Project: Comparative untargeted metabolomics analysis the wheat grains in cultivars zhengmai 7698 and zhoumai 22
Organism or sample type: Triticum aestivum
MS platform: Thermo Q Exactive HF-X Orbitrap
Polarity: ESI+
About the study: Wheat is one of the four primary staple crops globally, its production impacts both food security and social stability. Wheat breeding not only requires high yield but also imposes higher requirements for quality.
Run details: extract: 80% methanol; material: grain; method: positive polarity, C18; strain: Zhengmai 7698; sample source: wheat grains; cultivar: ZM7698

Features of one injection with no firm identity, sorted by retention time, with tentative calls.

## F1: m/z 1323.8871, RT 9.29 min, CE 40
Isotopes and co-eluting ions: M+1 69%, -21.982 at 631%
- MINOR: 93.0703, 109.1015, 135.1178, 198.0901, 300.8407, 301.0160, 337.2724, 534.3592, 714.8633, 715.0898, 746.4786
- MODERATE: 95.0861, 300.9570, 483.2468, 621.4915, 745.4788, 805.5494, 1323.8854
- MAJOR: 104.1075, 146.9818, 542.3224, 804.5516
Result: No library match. No confident formula. Fragments with one fitting formula: 104.1075 C5H14NO+, 95.0861 C7H11+.

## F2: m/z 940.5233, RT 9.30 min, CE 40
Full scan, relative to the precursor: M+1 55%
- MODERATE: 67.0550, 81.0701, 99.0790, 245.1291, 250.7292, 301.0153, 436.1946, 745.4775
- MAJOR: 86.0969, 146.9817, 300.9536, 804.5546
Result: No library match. No confident formula. Fragments with one fitting formula: 86.0969 C5H12N+, 81.0701 C6H9+, 67.0550 C5H7+.

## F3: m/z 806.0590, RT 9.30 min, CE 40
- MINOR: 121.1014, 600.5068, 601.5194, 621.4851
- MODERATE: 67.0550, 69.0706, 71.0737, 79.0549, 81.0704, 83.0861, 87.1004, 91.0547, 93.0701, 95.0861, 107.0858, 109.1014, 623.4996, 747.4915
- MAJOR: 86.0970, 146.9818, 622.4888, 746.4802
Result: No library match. No confident formula. Fragments with one fitting formula: 109.1014 C8H13+, 107.0858 C8H11+, 95.0861 C7H11+, 93.0701 C7H9+, 91.0547 C7H7+, 86.0970 C5H12N+, 83.0861 C6H11+, 81.0704 C6H9+, 79.0549 C6H7+, 69.0706 C5H9+, 67.0550 C5H7+. The spectrum may be mixed.

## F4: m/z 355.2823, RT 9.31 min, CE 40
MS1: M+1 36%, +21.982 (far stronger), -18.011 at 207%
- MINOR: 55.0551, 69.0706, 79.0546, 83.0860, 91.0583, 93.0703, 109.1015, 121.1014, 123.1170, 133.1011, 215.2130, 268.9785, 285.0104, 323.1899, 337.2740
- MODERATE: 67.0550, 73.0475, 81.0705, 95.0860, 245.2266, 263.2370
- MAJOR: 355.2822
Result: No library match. No confident formula. Fragments with one fitting formula: 133.1011 C10H13+, 123.1170 C9H15+, 121.1014 C9H13+, 109.1015 C8H13+, 95.0860 C7H11+, 93.0703 C7H9+, 83.0860 C6H11+, 81.0705 C6H9+, 79.0546 C6H7+, 69.0706 C5H9+, 67.0550 C5H7+, 55.0551 C4H7+.

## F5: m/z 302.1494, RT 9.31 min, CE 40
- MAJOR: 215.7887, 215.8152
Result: Ion formula C12H26NNaO4P+; adduct and structure open. May be an in-source fragment. The spectrum may be mixed.

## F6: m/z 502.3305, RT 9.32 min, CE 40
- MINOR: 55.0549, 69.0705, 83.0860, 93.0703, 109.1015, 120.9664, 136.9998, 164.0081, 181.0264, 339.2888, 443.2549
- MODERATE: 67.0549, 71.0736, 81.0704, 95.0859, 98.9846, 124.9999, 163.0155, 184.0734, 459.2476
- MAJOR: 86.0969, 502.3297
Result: C26H49NO6P+; most likely C26H48NO6P as [M+H]+. No structure assigned. Likely class: Glycerophospholipids. Estimated probability 0.72.
Annotated peaks: m/z 55.0549 C4H7+ | m/z 67.0549 C5H7+ | m/z 69.0705 C5H9+ | m/z 81.0704 C6H9+ | m/z 83.0860 C6H11+ | m/z 86.0969 C5H12N+ | m/z 93.0703 C7H9+ | m/z 95.0859 C7H11+ | m/z 98.9846 H4O4P+ | m/z 109.1015 C8H13+ | m/z 124.9999 C2H6O4P+ | m/z 136.9998 C3H6O4P+ | m/z 163.0155 C5H8O4P+ | m/z 181.0264 C5H10O5P+ | m/z 184.0734 C5H15NO4P+ | m/z 502.3297 C26H49NO6P+ (precursor)

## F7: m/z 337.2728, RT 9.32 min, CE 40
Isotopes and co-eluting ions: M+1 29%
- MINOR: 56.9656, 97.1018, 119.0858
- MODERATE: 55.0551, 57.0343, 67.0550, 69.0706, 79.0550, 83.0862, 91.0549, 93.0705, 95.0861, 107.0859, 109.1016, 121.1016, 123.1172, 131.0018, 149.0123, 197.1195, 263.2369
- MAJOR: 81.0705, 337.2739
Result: Ion formula C21H37O3+; adduct and structure open. This scan alone may not settle the call. Estimated probability 0.97.
Annotated peaks: m/z 55.0551 C4H7+ | m/z 57.0343 C3H5O+ | m/z 67.0550 C5H7+ | m/z 69.0706 C5H9+ | m/z 79.0550 C6H7+ | m/z 81.0705 C6H9+ | m/z 83.0862 C6H11+ | m/z 91.0549 C7H7+ | m/z 93.0705 C7H9+ | m/z 95.0861 C7H11+ | m/z 97.1018 C7H13+ | m/z 107.0859 C8H11+ | m/z 109.1016 C8H13+ | m/z 119.0858 C9H11+ | m/z 121.1016 C9H13+ | m/z 123.1172 C9H15+ | m/z 263.2369 C18H31O+ | m/z 337.2739 C21H37O3+ (precursor)

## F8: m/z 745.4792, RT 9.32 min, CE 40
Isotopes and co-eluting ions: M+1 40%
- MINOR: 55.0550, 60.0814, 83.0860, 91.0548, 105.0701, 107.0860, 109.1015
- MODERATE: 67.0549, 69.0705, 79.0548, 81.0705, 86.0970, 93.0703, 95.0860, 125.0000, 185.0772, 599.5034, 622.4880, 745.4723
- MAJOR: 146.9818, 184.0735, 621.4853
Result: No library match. No confident formula. Fragments with one fitting formula: 95.0860 C7H11+, 93.0703 C7H9+, 86.0970 C5H12N+, 81.0705 C6H9+, 79.0548 C6H7+, 69.0705 C5H9+, 67.0549 C5H7+.
